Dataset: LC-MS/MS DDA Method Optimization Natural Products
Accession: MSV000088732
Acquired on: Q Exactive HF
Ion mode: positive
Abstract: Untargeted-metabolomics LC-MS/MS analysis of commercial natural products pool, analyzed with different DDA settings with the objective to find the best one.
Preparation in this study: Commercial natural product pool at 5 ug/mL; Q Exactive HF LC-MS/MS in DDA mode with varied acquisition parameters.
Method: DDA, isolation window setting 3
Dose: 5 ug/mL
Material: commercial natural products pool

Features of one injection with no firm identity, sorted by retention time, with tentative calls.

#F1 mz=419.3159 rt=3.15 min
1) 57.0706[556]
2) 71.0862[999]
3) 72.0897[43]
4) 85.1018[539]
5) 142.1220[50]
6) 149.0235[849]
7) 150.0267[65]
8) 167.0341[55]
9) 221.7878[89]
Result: Peaks explained: 149.0235 C8H5O3+, 71.0862 C5H11+, 57.0706 C4H9+. C26H43O4+; most likely C26H42O4 as [M+H]+. No structure assigned.
Candidates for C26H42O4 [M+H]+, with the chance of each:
  30% Diisononyl phthalate, CC(C)CCCCCCOC(=O)c1ccccc1C(=O)OCCCCCCC(C)C
  5% Bis(3,5,5-trimethylhexyl) phthalate, CC(CCOC(=O)c1ccccc1C(=O)OCCC(C)CC(C)(C)C)CC(C)(C)C
  3% bis(2,4-dimethylheptyl) benzene-1,2-dicarboxylate, CCCC(C)CC(C)COC(=O)c1ccccc1C(=O)OCC(C)CC(C)CCC
  62% none of these

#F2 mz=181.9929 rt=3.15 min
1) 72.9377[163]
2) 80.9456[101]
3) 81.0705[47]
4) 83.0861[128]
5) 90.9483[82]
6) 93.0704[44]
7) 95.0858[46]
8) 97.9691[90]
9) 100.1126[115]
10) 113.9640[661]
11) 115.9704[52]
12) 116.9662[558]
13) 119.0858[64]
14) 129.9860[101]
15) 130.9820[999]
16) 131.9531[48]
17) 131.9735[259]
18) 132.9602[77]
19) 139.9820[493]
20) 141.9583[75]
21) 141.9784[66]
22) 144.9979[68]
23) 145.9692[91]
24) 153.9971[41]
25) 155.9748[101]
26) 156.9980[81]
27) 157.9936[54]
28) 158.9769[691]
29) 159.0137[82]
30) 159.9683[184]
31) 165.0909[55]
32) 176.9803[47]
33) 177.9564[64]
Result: Reads as inorganic or metal-containing ion.

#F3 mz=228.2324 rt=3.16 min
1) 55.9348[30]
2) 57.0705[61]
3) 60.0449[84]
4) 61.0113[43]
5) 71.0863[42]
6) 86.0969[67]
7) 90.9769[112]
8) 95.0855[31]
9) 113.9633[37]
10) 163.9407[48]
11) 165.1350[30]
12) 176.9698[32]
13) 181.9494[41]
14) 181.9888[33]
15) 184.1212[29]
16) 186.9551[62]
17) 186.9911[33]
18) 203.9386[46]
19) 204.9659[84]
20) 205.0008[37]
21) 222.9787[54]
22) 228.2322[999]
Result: Main product ions: 86.0969 C5H12N+, 71.0863 C5H11+, 60.0449 C2H6NO+, 57.0705 C4H9+. C14H30NO+; most likely C14H29NO as [M+H]+. No structure assigned.
